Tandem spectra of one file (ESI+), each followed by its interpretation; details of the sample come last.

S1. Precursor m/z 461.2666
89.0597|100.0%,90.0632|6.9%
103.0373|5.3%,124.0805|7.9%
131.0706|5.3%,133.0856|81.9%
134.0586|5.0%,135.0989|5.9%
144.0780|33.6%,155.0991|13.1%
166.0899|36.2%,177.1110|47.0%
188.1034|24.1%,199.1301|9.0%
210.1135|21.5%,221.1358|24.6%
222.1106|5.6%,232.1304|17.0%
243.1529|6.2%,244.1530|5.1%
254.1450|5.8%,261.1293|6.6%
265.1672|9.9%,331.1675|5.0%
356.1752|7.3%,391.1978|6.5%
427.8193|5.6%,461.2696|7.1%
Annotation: Low-mass fragments fit 131.0706 C6H11O3+, 89.0597 C4H9O2+. Possible markers: 89.0597 (polyethylene glycol unit). RT 3.4 min.

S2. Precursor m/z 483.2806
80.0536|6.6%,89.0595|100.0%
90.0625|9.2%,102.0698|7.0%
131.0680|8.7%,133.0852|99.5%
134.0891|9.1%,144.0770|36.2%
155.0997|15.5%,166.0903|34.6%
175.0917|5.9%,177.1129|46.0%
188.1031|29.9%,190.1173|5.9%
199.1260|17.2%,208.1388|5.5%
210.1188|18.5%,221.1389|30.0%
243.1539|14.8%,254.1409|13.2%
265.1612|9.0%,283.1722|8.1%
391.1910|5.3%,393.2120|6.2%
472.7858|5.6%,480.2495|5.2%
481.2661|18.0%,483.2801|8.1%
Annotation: Low-mass fragments fit 89.0595 C4H9O2+. Possible markers: 89.0595 (polyethylene glycol unit). RT 3.4 min.

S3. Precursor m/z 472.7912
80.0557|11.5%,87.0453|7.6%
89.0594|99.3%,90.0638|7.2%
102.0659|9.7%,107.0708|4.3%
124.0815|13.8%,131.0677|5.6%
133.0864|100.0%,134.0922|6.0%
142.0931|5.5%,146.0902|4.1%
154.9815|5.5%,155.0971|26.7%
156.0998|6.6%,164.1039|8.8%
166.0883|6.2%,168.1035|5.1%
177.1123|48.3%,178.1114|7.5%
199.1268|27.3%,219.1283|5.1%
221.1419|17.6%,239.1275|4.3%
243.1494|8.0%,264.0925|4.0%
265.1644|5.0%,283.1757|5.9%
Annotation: Low-mass fragments fit 89.0594 C4H9O2+. Possible markers: 89.0594 (polyethylene glycol unit). RT 3.4 min.

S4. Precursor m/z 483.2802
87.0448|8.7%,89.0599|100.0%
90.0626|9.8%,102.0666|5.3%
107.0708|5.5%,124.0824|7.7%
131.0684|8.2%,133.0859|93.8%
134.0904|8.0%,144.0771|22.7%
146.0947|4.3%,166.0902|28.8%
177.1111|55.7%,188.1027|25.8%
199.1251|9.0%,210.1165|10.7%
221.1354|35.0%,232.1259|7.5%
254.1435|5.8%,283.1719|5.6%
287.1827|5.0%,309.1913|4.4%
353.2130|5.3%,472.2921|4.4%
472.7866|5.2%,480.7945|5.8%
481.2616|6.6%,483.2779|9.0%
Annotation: Ion formula probably C22H43O11+. Another ion of the same compound would help confirm this. RT 3.4 min.
Fragment ions: m/z 483.2779 precursor | m/z 309.1913 C14H29O7+ | m/z 107.0708 C4H11O3+ | m/z 89.0599 C4H9O2+ | m/z 87.0448 C4H7O2+

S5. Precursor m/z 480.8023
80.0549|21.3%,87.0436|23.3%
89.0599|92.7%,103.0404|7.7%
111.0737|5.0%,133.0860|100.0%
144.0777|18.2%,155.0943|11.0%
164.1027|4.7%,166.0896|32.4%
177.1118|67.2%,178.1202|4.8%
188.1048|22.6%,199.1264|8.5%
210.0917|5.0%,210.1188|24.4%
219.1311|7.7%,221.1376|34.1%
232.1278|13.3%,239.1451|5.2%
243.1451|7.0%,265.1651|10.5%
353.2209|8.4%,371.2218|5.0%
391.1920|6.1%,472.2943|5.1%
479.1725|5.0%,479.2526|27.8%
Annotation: Low-mass fragments fit 89.0599 C4H9O2+, 87.0436 C4H7O2+. Possible markers: 89.0599 (polyethylene glycol unit). RT 3.4 min.

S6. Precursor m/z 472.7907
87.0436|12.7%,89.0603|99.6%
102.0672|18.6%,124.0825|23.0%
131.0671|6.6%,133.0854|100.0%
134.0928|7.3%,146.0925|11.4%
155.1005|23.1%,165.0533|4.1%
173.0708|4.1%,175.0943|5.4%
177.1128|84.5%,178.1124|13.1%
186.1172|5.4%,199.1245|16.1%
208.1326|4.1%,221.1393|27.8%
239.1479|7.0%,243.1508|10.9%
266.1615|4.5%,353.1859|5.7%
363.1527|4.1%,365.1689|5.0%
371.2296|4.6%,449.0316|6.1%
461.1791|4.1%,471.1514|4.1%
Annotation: Low-mass fragments fit 89.0603 C4H9O2+, 87.0436 C4H7O2+. Possible markers: 89.0603 (polyethylene glycol unit). RT 3.4 min.

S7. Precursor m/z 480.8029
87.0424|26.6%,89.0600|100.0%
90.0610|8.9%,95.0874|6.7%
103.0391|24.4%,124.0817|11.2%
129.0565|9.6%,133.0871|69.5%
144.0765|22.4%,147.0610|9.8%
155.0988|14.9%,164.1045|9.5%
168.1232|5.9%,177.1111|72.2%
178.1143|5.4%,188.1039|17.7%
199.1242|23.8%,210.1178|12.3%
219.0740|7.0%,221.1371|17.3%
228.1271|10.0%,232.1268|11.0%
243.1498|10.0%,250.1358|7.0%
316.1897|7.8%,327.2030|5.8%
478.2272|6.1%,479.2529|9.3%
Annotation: Low-mass fragments fit 103.0391 C4H7O3+, 89.0600 C4H9O2+. Possible markers: 89.0600 (polyethylene glycol unit). RT 3.4 min.

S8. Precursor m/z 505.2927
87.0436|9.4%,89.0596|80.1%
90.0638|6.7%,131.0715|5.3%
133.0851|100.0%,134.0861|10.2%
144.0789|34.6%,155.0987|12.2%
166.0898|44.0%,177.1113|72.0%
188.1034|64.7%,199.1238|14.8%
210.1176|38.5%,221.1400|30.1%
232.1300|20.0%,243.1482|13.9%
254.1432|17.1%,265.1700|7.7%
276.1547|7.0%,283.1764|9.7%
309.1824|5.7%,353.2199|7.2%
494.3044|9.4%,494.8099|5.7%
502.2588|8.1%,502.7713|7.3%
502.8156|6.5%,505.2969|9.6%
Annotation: Low-mass fragments fit 89.0596 C4H9O2+, 87.0436 C4H7O2+. Possible markers: 89.0596 (polyethylene glycol unit). RT 3.5 min.

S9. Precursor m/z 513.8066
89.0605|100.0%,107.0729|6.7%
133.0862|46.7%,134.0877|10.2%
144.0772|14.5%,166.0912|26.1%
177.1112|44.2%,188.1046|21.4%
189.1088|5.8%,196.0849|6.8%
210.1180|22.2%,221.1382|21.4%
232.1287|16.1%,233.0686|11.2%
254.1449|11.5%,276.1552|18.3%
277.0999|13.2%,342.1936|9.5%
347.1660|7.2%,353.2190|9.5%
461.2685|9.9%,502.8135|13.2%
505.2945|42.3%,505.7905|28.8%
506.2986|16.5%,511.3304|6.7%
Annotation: Low-mass fragments fit 89.0605 C4H9O2+. Possible markers: 89.0605 (polyethylene glycol unit). RT 3.5 min.

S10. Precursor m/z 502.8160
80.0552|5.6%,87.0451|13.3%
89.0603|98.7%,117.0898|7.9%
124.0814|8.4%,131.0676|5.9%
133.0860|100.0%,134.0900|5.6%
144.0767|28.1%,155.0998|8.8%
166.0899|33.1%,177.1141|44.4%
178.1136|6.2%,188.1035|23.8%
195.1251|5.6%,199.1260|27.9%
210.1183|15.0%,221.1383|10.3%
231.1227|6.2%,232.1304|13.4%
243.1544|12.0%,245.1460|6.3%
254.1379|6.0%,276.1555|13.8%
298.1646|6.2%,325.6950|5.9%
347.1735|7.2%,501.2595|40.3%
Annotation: Low-mass fragments fit 89.0603 C4H9O2+. Possible markers: 89.0603 (polyethylene glycol unit). RT 3.5 min.

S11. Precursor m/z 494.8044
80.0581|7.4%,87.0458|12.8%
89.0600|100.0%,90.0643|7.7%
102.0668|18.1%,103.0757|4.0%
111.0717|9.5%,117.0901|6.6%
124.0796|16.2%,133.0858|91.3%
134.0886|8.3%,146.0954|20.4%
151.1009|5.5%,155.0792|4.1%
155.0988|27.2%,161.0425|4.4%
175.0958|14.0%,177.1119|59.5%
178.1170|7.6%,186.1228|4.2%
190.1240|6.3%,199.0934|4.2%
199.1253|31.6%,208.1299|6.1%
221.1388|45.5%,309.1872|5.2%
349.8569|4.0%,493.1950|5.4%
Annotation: Low-mass fragments fit 146.0954 C10H12N+, 89.0600 C4H9O2+. Possible markers: 89.0600 (polyethylene glycol unit). RT 3.5 min.

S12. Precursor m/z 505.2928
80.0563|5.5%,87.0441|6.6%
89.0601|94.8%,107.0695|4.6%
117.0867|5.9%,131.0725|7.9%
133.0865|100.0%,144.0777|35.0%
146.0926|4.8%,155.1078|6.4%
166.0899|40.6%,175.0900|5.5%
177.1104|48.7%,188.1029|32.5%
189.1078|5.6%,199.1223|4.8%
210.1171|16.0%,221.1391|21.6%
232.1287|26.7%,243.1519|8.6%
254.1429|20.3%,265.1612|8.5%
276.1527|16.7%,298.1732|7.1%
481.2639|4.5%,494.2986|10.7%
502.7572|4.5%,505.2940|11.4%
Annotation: Low-mass fragments fit 89.0601 C4H9O2+, 87.0441 C4H7O2+. Possible markers: 89.0601 (polyethylene glycol unit). RT 3.5 min.

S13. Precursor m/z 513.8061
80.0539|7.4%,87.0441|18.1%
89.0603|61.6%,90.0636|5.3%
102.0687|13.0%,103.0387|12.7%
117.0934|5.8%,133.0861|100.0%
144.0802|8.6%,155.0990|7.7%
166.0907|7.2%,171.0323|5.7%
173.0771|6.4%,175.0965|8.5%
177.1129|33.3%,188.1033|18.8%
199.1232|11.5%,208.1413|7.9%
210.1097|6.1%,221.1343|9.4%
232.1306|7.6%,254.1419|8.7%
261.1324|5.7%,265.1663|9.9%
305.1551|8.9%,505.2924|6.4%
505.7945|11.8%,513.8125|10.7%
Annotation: Low-mass fragments fit 144.0802 C10H10N+, 103.0387 C4H7O3+, 89.0603 C4H9O2+, 87.0441 C4H7O2+. Possible markers: 89.0603 (polyethylene glycol unit). RT 3.5 min.

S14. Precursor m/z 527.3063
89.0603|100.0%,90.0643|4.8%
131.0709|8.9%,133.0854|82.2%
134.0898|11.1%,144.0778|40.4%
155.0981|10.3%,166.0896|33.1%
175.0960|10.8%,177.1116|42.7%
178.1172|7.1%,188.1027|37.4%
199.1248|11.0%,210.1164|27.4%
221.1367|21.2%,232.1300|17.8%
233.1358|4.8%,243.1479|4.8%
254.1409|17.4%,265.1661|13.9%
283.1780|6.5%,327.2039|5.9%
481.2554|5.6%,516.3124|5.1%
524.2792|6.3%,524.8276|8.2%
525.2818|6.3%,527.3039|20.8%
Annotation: Ion formula probably C24H47O12+. A better scan would help confirm this. RT 3.5 min.
Structure candidates for C24H46O12 [M+H]+, most likely first: C#COCCOCCOCCOCCOCCOCCOCCOCCOCCOCCOCCO, p=0.11 | C=C(C)C(=O)OCCOCCOCCOCCOCCOCCOCCOCCOCCOCCO, p=0.05 | none of these, p=0.84
Fragment ions: m/z 527.3039 precursor | m/z 221.1367 C10H21O5+ | m/z 175.0960 C8H15O4+ | m/z 131.0709 C6H11O3+ | m/z 89.0603 C4H9O2+

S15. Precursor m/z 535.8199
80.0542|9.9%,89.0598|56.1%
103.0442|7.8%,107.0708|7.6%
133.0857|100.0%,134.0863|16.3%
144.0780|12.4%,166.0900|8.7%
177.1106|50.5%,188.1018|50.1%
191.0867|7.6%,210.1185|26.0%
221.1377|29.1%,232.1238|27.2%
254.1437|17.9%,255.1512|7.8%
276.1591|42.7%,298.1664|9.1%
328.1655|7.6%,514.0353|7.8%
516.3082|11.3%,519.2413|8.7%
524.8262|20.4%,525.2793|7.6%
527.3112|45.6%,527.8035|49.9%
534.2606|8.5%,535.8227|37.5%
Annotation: Low-mass fragments fit 107.0708 C4H11O3+, 89.0598 C4H9O2+. Possible markers: 89.0598 (polyethylene glycol unit). RT 3.5 min.

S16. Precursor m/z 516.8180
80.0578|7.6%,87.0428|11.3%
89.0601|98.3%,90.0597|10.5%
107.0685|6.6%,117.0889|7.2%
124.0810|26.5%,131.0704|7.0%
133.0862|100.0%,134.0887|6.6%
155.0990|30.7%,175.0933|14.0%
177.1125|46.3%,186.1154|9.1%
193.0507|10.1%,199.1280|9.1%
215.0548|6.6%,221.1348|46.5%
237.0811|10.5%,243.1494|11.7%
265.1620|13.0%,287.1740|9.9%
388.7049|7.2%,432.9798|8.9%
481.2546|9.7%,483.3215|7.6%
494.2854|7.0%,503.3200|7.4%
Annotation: Low-mass fragments fit 131.0704 C6H11O3+, 89.0601 C4H9O2+. Possible markers: 89.0601 (polyethylene glycol unit). RT 3.5 min.

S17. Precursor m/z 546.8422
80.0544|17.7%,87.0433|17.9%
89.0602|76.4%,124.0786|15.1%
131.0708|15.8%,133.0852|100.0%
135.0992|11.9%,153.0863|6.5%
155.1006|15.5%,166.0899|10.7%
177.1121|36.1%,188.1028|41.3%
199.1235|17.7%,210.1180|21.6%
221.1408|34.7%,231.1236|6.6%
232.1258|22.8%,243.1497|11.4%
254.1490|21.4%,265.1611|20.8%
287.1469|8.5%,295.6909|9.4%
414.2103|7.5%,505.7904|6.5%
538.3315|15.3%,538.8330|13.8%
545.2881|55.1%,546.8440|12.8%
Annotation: Low-mass fragments fit 131.0708 C6H11O3+, 89.0602 C4H9O2+, 87.0433 C4H7O2+. Possible markers: 89.0602 (polyethylene glycol unit). RT 3.5 min.

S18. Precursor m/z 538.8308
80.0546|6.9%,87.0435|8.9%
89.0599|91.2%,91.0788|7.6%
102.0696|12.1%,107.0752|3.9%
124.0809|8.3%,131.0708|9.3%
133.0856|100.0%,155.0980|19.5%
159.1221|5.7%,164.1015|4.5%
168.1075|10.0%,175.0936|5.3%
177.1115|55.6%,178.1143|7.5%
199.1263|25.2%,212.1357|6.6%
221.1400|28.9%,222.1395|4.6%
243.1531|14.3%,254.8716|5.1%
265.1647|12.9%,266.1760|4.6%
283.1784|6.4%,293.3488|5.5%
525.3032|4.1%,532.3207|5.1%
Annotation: Low-mass fragments fit 131.0708 C6H11O3+, 89.0599 C4H9O2+, 87.0435 C4H7O2+. Possible markers: 89.0599 (polyethylene glycol unit). RT 3.5 min.

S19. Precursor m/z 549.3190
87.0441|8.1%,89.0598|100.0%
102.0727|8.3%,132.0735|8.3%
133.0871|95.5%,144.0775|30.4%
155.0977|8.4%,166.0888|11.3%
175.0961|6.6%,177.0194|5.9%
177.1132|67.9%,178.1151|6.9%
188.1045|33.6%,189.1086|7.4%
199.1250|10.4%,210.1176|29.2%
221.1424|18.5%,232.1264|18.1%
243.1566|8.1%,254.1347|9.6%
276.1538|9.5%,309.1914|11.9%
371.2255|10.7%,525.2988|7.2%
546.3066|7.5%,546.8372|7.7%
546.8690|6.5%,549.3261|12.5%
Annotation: Low-mass fragments fit 89.0598 C4H9O2+, 87.0441 C4H7O2+. Possible markers: 89.0598 (polyethylene glycol unit). RT 3.6 min.

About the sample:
Source: Homo sapiens
Acquired on: maXis
Preparation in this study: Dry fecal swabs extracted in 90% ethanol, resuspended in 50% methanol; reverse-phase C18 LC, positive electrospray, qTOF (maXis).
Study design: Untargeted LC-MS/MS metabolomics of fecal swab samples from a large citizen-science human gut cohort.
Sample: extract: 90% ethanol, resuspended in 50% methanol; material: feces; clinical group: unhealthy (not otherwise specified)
Study: AmericanGut3K dataset
